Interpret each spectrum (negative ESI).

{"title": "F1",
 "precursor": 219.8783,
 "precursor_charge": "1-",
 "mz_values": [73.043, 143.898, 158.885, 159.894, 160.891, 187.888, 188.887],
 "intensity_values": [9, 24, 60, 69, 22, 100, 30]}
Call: Likely inorganic or metal-containing ion. Retention 14.4 min. CE 21.5.

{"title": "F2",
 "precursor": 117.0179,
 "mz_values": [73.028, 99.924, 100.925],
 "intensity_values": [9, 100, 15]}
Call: Likely inorganic or metal-containing ion. The spectrum may be mixed. Retention 14.4 min. CE 21.5.

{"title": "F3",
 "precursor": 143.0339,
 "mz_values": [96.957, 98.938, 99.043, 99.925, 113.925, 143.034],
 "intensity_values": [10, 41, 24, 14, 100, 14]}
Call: Likely inorganic or metal-containing ion. The spectrum may be mixed. Retention 14.4 min. CE 21.5.

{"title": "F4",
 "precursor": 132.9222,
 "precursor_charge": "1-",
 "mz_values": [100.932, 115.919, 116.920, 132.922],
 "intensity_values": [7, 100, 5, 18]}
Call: Likely inorganic or metal-containing ion. A better scan would help confirm this. Retention 14.5 min. CE 21.5.

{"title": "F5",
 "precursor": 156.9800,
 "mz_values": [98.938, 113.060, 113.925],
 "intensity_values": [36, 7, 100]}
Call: Likely inorganic or metal-containing ion. Retention 14.5 min. CE 21.5.

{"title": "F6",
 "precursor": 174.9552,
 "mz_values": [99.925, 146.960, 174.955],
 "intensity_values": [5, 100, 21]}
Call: Likely inorganic or metal-containing ion. Retention 14.5 min. CE 21.5.

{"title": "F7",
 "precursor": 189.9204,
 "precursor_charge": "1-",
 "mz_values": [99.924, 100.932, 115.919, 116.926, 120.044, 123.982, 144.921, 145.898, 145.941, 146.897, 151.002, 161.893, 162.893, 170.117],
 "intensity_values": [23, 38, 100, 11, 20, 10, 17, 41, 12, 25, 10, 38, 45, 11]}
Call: Likely inorganic or metal-containing ion. Retention 14.5 min. CE 21.5.

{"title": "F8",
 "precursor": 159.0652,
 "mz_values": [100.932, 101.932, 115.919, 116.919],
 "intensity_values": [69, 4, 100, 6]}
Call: Likely inorganic or metal-containing ion. The spectrum may be mixed. Retention 14.5 min. CE 21.5.

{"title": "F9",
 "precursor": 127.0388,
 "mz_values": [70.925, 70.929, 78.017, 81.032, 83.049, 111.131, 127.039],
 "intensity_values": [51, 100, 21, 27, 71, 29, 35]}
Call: Losses from the precursor: CO2 to 83.049, CH2O2 to 81.032. Retention 14.5 min. CE 21.5.

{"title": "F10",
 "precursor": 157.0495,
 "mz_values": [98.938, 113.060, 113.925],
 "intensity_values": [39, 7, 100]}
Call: Likely inorganic or metal-containing ion. The spectrum may be mixed. Retention 14.5 min. CE 21.5.

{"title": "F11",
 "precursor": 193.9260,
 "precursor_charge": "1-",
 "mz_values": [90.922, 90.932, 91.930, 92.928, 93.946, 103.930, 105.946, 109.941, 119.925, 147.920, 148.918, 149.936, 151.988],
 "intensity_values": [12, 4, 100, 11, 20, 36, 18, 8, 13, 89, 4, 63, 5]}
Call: Likely inorganic or metal-containing ion. Retention 14.5 min. CE 21.5.

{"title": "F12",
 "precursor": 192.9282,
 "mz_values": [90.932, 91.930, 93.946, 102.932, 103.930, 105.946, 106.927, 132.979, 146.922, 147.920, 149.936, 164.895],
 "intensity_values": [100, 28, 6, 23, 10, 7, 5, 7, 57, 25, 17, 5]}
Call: Likely inorganic or metal-containing ion. Retention 14.5 min. CE 21.5.

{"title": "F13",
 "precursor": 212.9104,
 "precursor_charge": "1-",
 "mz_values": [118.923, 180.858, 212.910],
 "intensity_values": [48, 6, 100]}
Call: Likely inorganic or metal-containing ion. Retention 14.5 min. CE 21.5.

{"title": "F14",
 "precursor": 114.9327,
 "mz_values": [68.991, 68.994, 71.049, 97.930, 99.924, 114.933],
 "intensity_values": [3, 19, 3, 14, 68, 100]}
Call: Likely inorganic or metal-containing ion. A better scan would help confirm this. Retention 14.5 min. CE 21.5.

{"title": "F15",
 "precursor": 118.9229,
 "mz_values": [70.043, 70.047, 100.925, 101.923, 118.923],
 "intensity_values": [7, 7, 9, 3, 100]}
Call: Likely inorganic or metal-containing ion. A better scan would help confirm this. The spectrum may be mixed. Retention 14.5 min. CE 21.5.

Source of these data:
Sample origin: Solanum lycopersicum
Instrument: Thermo Q Exactive Plus Orbitrap
This injection: treatment: control (no waterlogging); material: roots; extract: isopropanol/chloroform/methanol lipid extraction; strain: Moneymaker; method: C30 reversed phase, negative mode
Dataset: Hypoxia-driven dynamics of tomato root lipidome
